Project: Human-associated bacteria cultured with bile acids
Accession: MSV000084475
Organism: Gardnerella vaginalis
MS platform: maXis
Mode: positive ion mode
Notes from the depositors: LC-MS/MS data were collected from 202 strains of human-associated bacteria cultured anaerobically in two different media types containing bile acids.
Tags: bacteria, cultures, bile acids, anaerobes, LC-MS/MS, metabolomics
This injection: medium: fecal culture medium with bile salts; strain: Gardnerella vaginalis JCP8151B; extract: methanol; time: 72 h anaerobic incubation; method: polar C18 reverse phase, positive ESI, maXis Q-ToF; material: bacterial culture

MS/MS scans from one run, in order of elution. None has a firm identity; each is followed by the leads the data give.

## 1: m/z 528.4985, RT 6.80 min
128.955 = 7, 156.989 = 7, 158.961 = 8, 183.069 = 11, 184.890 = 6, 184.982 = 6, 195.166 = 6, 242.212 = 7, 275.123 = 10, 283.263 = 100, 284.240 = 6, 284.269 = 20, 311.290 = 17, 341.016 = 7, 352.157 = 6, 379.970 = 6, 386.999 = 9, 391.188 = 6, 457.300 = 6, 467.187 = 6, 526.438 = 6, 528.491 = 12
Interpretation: Ion formula probably C32H66NO4+. Likely class: Fatty Acyls.
Fragment ions: 242.212 C14H28NO2+; 283.263 C18H35O2+
Possible structures for C32H62O4 [M+NH4]+ (probability): ditridecan-2-yl hexanedioate, CCCCCCCCCCCC(C)OC(=O)CCCCC(=O)OC(C)CCCCCCCCCCC: 4%; ethyl 12-dodecanoyloxyoctadecanoate, CCCCCCCCCCCC(=O)OC(CCCCCC)CCCCCCCCCCC(=O)OCC: 4%; 4-tetradecanoyloxybutyl tetradecanoate, CCCCCCCCCCCCCC(=O)OCCCCOC(=O)CCCCCCCCCCCCC: 4%; diundecan-6-yl decanedioate, CCCCCC(CCCCC)OC(=O)CCCCCCCCC(=O)OC(CCCCC)CCCCC: 3%; not listed: 85%

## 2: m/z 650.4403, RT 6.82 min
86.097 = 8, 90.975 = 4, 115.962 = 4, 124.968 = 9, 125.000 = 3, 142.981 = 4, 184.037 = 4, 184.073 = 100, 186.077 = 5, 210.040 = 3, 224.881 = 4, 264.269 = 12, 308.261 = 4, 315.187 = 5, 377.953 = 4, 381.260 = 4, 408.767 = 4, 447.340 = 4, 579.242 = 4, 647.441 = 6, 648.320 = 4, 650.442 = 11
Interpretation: Probably PC 25:1;O, C33H64NO9P, as [M+H]+.
Fragment ions: 86.097 C5H12N+; 184.073 C5H15NO4P+; 264.269 C18H34N+; 650.442 C33H65NO9P+ precursor

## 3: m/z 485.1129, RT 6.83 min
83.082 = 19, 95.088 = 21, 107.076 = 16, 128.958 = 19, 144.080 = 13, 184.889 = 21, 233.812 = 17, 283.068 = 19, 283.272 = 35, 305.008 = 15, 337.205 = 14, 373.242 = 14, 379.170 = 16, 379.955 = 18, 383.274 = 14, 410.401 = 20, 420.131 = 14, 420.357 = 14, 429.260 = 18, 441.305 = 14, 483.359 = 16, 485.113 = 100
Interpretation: Ion formula probably C23H21F3N2NaO3S+. Another ion of the same compound would help confirm this. Much of the strong signal is not assigned to this ion.
